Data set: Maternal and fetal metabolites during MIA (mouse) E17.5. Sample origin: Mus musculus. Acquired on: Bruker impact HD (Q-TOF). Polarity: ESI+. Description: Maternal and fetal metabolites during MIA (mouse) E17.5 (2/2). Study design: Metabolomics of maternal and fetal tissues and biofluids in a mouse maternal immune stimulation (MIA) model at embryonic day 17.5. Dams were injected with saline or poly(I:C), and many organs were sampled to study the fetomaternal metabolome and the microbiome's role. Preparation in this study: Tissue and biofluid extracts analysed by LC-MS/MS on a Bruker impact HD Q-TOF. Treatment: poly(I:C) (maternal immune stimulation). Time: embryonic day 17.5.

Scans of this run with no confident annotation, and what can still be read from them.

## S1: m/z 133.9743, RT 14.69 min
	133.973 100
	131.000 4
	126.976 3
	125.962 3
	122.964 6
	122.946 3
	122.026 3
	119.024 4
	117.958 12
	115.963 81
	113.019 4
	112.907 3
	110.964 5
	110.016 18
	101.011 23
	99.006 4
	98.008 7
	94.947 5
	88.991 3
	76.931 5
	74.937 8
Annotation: Likely inorganic or metal-containing ion. Confidence 0.80.

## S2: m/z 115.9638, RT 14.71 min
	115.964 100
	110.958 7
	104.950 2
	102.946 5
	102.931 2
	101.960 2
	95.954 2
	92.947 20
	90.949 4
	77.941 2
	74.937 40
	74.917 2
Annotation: Likely inorganic or metal-containing ion. Confidence 0.80.

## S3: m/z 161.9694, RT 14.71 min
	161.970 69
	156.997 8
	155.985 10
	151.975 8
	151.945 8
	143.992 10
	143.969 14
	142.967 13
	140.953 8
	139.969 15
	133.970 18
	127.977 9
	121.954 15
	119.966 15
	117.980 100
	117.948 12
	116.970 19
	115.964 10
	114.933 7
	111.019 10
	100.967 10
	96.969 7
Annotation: Likely inorganic or metal-containing ion. A better scan would help confirm this. Confidence 0.78.
